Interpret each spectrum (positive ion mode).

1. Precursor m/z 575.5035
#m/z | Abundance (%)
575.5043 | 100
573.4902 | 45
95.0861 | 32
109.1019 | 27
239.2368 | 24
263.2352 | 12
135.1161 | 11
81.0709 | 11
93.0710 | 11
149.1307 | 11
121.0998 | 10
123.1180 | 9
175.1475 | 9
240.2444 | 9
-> Ion formula probably C37H67O4+. It comes off at 11.3 min.
Peak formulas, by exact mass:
- m/z 81.0709 C6H9+
- m/z 95.0861 C7H11+
- m/z 109.1019 C8H13+
- m/z 135.1161 C10H15+
- m/z 175.1475 C13H19+
- m/z 239.2368 C16H31O+

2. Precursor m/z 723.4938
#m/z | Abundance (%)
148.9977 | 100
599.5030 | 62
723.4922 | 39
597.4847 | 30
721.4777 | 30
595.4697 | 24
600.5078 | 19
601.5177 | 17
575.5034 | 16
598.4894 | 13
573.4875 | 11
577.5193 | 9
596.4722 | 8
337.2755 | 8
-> [M+Na]+ of C39H73O8P; a weak lead is 1-palmitoyl-2-linoleoyl-glycero-3-phosphoethanol, CCCCCC=CCC=CCCCCCCCC(=O)OC(COC(=O)CCCCCCCCCCCCCCC)COP(=O)(O)OCC or something close to it. It comes off at 11.4 min.
Peak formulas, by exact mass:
- m/z 148.9977 C2H7NaO4P+
- m/z 337.2755 C21H37O3+
- m/z 599.5030 C37H68NaO4+ (loss of C2H5O4P)
- m/z 601.5177 C37H70NaO4+ (loss of C2H3O4P)
- m/z 723.4922 C39H73NaO8P+ (precursor)

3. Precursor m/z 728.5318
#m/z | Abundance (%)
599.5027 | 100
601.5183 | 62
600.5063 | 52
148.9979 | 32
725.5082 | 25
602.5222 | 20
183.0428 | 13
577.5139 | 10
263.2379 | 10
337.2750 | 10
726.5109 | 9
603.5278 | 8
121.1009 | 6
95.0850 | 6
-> Low-mass fragments fit 121.1009 C9H13+, 95.0850 C7H11+. It comes off at 11.5 min.

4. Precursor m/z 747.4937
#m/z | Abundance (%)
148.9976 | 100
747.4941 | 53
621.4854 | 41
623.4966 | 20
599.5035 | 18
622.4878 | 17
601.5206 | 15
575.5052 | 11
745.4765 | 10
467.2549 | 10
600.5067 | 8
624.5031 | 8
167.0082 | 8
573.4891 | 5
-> [M+Na]+ of C41H73O8P; a weak lead is CCCCCC=CCC=CCCCCCCCC(=O)OCC(COP(=O)(O)OCC)OC(=O)CCCCCCCC=CCC=CCCCCC or something close to it. Class: Glycerophospholipids. It comes off at 11.5 min.
Peak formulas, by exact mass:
- m/z 148.9976 C2H7NaO4P+
- m/z 167.0082 C2H9NaO5P+
- m/z 747.4941 C41H73NaO8P+ (precursor)
Candidates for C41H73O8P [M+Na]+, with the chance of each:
- CCCCCC=CCC=CCCCCCCCC(=O)OCC(COP(=O)(O)OCC)OC(=O)CCCCCCCC=CCC=CCCCCC, p=0.51
- CCCC=CCC=CCCCCCCCC(=O)OCC(COP(=O)(O)OCC)OC(=O)CCCCCCCCCC=CCC=CCCCCC, p=0.07
- CCCCC=CCC=CCCCCCCCC(=O)OCC(COP(=O)(O)OCC)OC(=O)CCCCCCCC=CCC=CCCCCCC, p=0.03
- other, p=0.39

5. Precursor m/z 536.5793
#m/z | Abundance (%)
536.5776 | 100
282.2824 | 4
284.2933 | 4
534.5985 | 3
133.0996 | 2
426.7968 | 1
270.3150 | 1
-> Ion formula C36H74NO+; adduct and structure open. This scan alone may not settle the call. It comes off at 11.6 min.

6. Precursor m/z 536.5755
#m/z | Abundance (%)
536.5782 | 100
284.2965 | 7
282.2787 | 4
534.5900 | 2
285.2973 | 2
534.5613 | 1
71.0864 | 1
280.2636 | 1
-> Ion formula probably C36H74NO+. It comes off at 11.7 min.
Peak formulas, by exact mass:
- m/z 71.0864 C5H11+
- m/z 282.2787 C18H36NO+
- m/z 284.2965 C18H38NO+
- m/z 536.5782 C36H74NO+ (precursor)
Candidates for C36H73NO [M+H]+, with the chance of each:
- N-octadecyloctadecanamide, CCCCCCCCCCCCCCCCCCNC(=O)CCCCCCCCCCCCCCCCC, p=0.12
- other, p=0.88

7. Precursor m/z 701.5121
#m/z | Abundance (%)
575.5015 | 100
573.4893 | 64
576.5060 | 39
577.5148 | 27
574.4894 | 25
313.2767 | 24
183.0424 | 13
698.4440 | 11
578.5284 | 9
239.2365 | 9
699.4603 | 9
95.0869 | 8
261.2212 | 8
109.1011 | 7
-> [M+H]+ of C39H73O8P; a weak lead is 1-palmitoyl-2-linoleoyl-glycero-3-phosphoethanol, CCCCCC=CCC=CCCCCCCCC(=O)OC(COC(=O)CCCCCCCCCCCCCCC)COP(=O)(O)OCC or something close to it. Class: Glycerophospholipids. It comes off at 11.8 min.
Peak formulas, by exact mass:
- m/z 109.1011 C8H13+
- m/z 183.0424 C5H12O5P+
- m/z 239.2365 C16H31O+
- m/z 261.2212 C18H29O+
- m/z 573.4893 C37H65O4+ (loss of C2H9O4P)
Candidates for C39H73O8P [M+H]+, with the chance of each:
- 1-palmitoyl-2-linoleoyl-glycero-3-phosphoethanol, CCCCCC=CCC=CCCCCCCCC(=O)OC(COC(=O)CCCCCCCCCCCCCCC)COP(=O)(O)OCC, p=0.54
- CCCCCC=CCC=CCCCCCCCC(=O)OCC(COP(=O)(O)OCC)OC(=O)CCCCCCCCCCCCCCC, p=0.13
- CCCCCC=CCC=CCCCCCCCC(=O)OC(COC(=O)C(C)CCCCCCCCCCCCC)COP(=O)(O)OCC, p=0.03
- other, p=0.30

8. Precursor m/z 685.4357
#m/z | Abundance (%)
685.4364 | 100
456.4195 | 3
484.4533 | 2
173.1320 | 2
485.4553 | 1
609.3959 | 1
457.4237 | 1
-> Ion formula probably C42H63NaO4P+. This ion alone may not settle the call. It comes off at 11.9 min.

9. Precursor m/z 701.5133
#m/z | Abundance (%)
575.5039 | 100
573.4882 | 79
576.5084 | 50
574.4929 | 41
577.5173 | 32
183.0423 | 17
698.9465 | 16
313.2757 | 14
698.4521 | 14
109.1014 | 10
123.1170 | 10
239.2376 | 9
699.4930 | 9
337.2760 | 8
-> [M+H]+ of C39H73O8P; a weak lead is 1-palmitoyl-2-linoleoyl-glycero-3-phosphoethanol, CCCCCC=CCC=CCCCCCCCC(=O)OC(COC(=O)CCCCCCCCCCCCCCC)COP(=O)(O)OCC or something close to it. Class: Glycerophospholipids. It comes off at 11.9 min.
Peak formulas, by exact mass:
- m/z 109.1014 C8H13+
- m/z 123.1170 C9H15+
- m/z 183.0423 C5H12O5P+
- m/z 239.2376 C16H31O+
- m/z 313.2757 C19H37O3+
- m/z 573.4882 C37H65O4+ (loss of C2H9O4P)
- m/z 574.4929 C37H66O4+•
- m/z 577.5173 C37H69O4+ (loss of C2H5O4P)
Candidates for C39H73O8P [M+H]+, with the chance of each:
- 1-palmitoyl-2-linoleoyl-glycero-3-phosphoethanol, CCCCCC=CCC=CCCCCCCCC(=O)OC(COC(=O)CCCCCCCCCCCCCCC)COP(=O)(O)OCC, p=0.54
- CCCCCC=CCC=CCCCCCCCC(=O)OCC(COP(=O)(O)OCC)OC(=O)CCCCCCCCCCCCCCC, p=0.13
- CCCCCC=CCC=CCCCCCCCC(=O)OC(COC(=O)C(C)CCCCCCCCCCCCC)COP(=O)(O)OCC, p=0.03
- other, p=0.30

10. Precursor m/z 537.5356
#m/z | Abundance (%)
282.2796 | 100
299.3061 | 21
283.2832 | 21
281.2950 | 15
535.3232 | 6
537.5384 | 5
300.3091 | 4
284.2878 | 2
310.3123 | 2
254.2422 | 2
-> [M+H]+ of C34H68N2O2; a weak lead is N-[2-(hexadecanoylamino)ethyl]hexadecanamide, CCCCCCCCCCCCCCCC(=O)NCCNC(=O)CCCCCCCCCCCCCCC or something close to it. Class: Fatty Acyls. It comes off at 11.9 min.
Peak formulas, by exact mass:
- m/z 281.2950 C18H37N2+
- m/z 282.2796 C18H36NO+
- m/z 299.3061 C18H39N2O+
- m/z 537.5384 C34H69N2O2+ (precursor)
Candidates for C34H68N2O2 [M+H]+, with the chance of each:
- N-[2-(hexadecanoylamino)ethyl]hexadecanamide, CCCCCCCCCCCCCCCC(=O)NCCNC(=O)CCCCCCCCCCCCCCC, p=0.68
- other, p=0.32

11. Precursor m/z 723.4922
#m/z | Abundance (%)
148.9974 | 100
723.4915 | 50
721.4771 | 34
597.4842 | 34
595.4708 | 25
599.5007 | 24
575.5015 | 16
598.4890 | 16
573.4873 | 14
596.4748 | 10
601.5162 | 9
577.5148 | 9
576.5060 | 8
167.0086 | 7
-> [M+Na]+ of C39H73O8P; a weak lead is 1-palmitoyl-2-linoleoyl-glycero-3-phosphoethanol, CCCCCC=CCC=CCCCCCCCC(=O)OC(COC(=O)CCCCCCCCCCCCCCC)COP(=O)(O)OCC or something close to it. Class: Glycerophospholipids. This ion alone may not settle the call. It comes off at 12.0 min.
Peak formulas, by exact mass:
- m/z 148.9974 C2H7NaO4P+
- m/z 167.0086 C2H9NaO5P+
- m/z 577.5148 C35H70NaO4+ (loss of C4H3O4P)
- m/z 599.5007 C37H68NaO4+ (loss of C2H5O4P)
- m/z 601.5162 C37H70NaO4+ (loss of C2H3O4P)
- m/z 723.4915 C39H73NaO8P+ (precursor)

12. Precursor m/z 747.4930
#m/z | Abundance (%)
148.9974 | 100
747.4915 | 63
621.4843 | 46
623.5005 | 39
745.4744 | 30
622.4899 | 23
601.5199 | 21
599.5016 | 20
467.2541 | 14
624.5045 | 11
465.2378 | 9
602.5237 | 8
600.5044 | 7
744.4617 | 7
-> [M+Na]+ of C41H73O8P; a weak lead is CCCCCC=CCC=CCCCCCCCC(=O)OCC(COP(=O)(O)OCC)OC(=O)CCCCCCCC=CCC=CCCCCC or something close to it. Class: Glycerophospholipids. It comes off at 12.0 min.
Peak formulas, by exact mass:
- m/z 148.9974 C2H7NaO4P+
- m/z 623.5005 C39H68NaO4+ (loss of C2H5O4P)
- m/z 747.4915 C41H73NaO8P+ (precursor)
Candidates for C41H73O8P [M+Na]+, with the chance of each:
- CCCCCC=CCC=CCCCCCCCC(=O)OCC(COP(=O)(O)OCC)OC(=O)CCCCCCCC=CCC=CCCCCC, p=0.51
- CCCC=CCC=CCCCCCCCC(=O)OCC(COP(=O)(O)OCC)OC(=O)CCCCCCCCCC=CCC=CCCCCC, p=0.07
- CCCCC=CCC=CCCCCCCCC(=O)OCC(COP(=O)(O)OCC)OC(=O)CCCCCCCC=CCC=CCCCCCC, p=0.03
- other, p=0.39

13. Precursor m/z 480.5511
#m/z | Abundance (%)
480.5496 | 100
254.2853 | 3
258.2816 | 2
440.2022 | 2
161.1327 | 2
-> Ion formula probably C33H70N+. It comes off at 12.2 min.

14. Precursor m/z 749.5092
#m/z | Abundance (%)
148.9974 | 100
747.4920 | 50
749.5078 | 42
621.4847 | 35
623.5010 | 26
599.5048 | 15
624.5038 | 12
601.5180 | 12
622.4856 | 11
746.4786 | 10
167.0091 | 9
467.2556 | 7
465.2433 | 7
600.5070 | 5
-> Ion C41H75NaO8P+, likely [M+Na]+ of C41H75O8P; structure open. It comes off at 12.2 min.
Peak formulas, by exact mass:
- m/z 148.9974 C2H7NaO4P+
- m/z 749.5078 C41H75NaO8P+ (precursor)
Candidates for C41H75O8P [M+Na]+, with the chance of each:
- CCCCCC=CCC=CCCCCCCCC(=O)OC(COC(=O)CCCCCCCC=CCCCCCCCC)COP(=O)(O)OCC, p=0.30
- CCC=CCC=CCC=CCCCCCCCCCC(=O)OC(COC(=O)CCCCCCCCCCCCCCC)COP(=O)(O)OCC, p=0.08
- CCCC=CCC=CCCCCCCCC(=O)OC(COC(=O)CCCCCCCCCC=CCCCCCCCC)COP(=O)(O)OCC, p=0.04
- other, p=0.58

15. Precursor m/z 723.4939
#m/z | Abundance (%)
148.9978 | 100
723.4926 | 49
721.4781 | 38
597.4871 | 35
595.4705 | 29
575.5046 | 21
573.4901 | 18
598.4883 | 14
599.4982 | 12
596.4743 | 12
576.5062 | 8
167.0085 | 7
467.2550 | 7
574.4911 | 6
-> Formula candidates: C39H73NaO8P+ (score 0.31, explains 98%). It comes off at 12.5 min.

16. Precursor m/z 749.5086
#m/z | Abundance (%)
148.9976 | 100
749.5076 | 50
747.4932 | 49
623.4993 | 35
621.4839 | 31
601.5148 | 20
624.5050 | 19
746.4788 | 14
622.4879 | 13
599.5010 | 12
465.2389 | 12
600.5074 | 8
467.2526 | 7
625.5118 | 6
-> Ion C41H75NaO8P+, likely [M+Na]+ of C41H75O8P; structure open. It comes off at 12.7 min.
Peak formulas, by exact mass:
- m/z 148.9976 C2H7NaO4P+
- m/z 465.2389 C23H39NaO6P+
- m/z 749.5076 C41H75NaO8P+ (precursor)
Candidates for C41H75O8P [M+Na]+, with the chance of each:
- CCCCCC=CCC=CCCCCCCCC(=O)OC(COC(=O)CCCCCCCC=CCCCCCCCC)COP(=O)(O)OCC, p=0.30
- CCC=CCC=CCC=CCCCCCCCCCC(=O)OC(COC(=O)CCCCCCCCCCCCCCC)COP(=O)(O)OCC, p=0.08
- CCCC=CCC=CCCCCCCCC(=O)OC(COC(=O)CCCCCCCCCC=CCCCCCCCC)COP(=O)(O)OCC, p=0.04
- other, p=0.58

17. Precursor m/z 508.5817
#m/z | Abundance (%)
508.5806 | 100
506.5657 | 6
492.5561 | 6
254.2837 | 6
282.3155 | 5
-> Ion C35H74N+, likely [M]+ of C35H74N; structure open. It comes off at 13.0 min.

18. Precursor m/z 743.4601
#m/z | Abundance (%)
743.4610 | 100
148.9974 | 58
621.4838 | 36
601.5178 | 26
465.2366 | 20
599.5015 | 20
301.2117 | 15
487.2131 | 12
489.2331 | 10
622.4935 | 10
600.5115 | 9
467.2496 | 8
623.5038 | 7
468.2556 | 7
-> Ion C41H69NaO8P+, likely [M+Na]+ of C41H69O8P; structure open. This scan alone may not settle the call. It comes off at 13.0 min.
Peak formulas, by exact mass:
- m/z 148.9974 C2H7NaO4P+
- m/z 465.2366 C23H39NaO6P+
- m/z 601.5178 C39H69O4+ (loss of C2NaO4P)
- m/z 621.4838 C39H66NaO4+ (loss of C2H3O4P)
- m/z 622.4935 C39H67NaO4+•
- m/z 623.5038 C39H68NaO4+ (loss of C2HO4P)
- m/z 743.4610 C41H69NaO8P+ (precursor)
Candidates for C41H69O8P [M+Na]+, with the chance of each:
- CCC=CCC=CCC=CCCCCCCCC(=O)OCC(COP(=O)(O)OCC)OC(=O)CCCCCCCC=CCC=CCC=CCC, p=0.42
- CCC=CCC=CCC=CCCCCCCCCCC(=O)OC(COC(=O)CCCCCC=CCC=CCC=CCC)COP(=O)(O)OCC, p=0.09
- other, p=0.49

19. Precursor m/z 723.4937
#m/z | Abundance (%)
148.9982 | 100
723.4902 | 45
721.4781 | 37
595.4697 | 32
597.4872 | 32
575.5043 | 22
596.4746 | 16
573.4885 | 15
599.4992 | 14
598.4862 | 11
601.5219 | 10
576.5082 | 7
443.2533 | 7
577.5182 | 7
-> [M+Na]+ of C39H73O8P; a weak lead is 1-palmitoyl-2-linoleoyl-glycero-3-phosphoethanol, CCCCCC=CCC=CCCCCCCCC(=O)OC(COC(=O)CCCCCCCCCCCCCCC)COP(=O)(O)OCC or something close to it. Class: Glycerophospholipids. This ion alone may not settle the call. It comes off at 13.0 min.
Peak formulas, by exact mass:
- m/z 148.9982 C2H7NaO4P+
- m/z 599.4992 C37H68NaO4+ (loss of C2H5O4P)
- m/z 723.4902 C39H73NaO8P+ (precursor)

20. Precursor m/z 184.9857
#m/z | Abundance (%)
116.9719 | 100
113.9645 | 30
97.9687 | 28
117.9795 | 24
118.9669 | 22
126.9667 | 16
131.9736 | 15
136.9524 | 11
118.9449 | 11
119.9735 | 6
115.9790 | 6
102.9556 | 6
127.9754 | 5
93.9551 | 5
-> Likely inorganic or metal-containing ion. It comes off at 13.3 min.

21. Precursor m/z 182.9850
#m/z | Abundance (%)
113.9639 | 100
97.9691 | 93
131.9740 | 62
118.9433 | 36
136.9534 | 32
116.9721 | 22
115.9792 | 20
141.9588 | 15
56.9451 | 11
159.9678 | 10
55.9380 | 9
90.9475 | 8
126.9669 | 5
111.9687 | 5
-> Likely inorganic or metal-containing ion. It comes off at 13.5 min.

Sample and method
Instrument: maXis
Method: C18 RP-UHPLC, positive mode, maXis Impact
Run type: blank
Dataset: GFOP - Food - Plate12 fruit vegetable
MassIVE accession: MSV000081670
